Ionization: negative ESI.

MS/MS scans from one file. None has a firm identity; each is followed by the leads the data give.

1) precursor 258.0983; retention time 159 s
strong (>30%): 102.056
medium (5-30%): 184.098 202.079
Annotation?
Ion C11H16NO6-, likely [M-H]- of C11H17NO6; structure open. Class: Carboxylic acids and derivatives. (p = 0.99).
Annotated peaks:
- 102.056 C4H8NO2-
- 184.098 C9H14NO3- (C2H2O3 lost)
Possible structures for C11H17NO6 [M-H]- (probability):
- 2-[[2-(oxolan-2-yl)acetyl]amino]pentanedioic acid, O=C(O)CCC(NC(=O)CC1CCCO1)C(=O)O 13%
- CC(=CC(=O)NC(CCC(=O)O)C(=O)O)CCO (in silico) 9%
- 2-[(2-methyloxolane-2-carbonyl)amino]pentanedioic acid, CC1(C(=O)NC(CCC(=O)O)C(=O)O)CCCO1 4%
- CC(=O)CCCC(=O)NC(CCC(=O)O)C(=O)O (in silico) 3%
- other 71%

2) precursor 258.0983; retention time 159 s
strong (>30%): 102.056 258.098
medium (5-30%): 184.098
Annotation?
Ion C11H16NO6-, likely [M-H]- of C11H17NO6; structure open. Class: Carboxylic acids and derivatives. (p = 0.90).
Annotated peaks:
- 102.056 C4H8NO2-
- 184.098 C9H14NO3- (C2H2O3 lost)
- 258.098 C11H16NO6- (precursor)

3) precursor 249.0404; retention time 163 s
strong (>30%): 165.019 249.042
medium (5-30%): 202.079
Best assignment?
Ion C12H9O6-, likely [M-H]- of C12H10O6; structure open. (p = 0.92).
Annotated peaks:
- 165.019 C8H5O4- (C4H4O2 lost)
- 249.042 C12H9O6- (precursor)

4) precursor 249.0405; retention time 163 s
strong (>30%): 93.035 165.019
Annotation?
Ion C12H9O6-, likely [M-H]- of C12H10O6; structure open. (p = 0.93).
Annotated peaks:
- 93.035 C6H5O-
- 165.019 C8H5O4- (C4H4O2 lost)

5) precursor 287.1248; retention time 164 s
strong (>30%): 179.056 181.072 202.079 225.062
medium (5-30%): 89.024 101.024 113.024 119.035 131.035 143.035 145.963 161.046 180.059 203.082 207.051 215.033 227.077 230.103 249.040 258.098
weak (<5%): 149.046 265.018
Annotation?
Ion formula probably C12H19N2O6-. (p = 0.81).
Annotated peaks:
- 89.024 C3H5O3-
- 101.024 C4H5O3-
- 113.024 C5H5O3-
- 119.035 C4H7O4-
- 131.035 C5H7O4-
- 143.035 C6H7O4-
- 149.046 C5H9O5-
- 161.046 C6H9O5-
- 179.056 C6H11O6-
- 181.072 C6H13O6-
- 230.103 C10H16NO5- (C2H3NO lost)
- 258.098 C11H16NO6- (CH3N lost)

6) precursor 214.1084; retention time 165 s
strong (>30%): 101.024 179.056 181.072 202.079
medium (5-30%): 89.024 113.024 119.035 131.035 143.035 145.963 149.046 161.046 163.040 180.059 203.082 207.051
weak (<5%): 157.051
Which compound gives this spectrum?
Composition C10H16NO4-; not identified further. This scan alone may not settle the call. Much of the strong signal is not assigned to this ion.

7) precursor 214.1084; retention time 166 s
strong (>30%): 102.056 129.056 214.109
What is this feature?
Ion C10H16NO4-, likely [M-H]- of C10H17NO4; structure open. This scan alone may not settle the call. (p = 0.85).
Annotated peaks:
- 102.056 C4H8NO2-
- 129.056 C6H9O3- (C4H7NO lost)
- 214.109 C10H16NO4- (precursor)

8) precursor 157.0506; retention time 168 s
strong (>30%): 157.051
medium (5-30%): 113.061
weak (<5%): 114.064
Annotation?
Ion C7H9O4-, likely [M-H]- of C7H10O4; structure open. (p = 0.98).
Annotated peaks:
- 113.061 C6H9O2- (CO2 lost)
- 157.051 C7H9O4- (precursor)
Possible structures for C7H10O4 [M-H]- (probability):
- 2-ethylpent-2-enedioic acid, CCC(=CCC(=O)O)C(=O)O 8%
- hept-2-enedioic acid, O=C(O)C=CCCCC(=O)O 6%
- other 86%
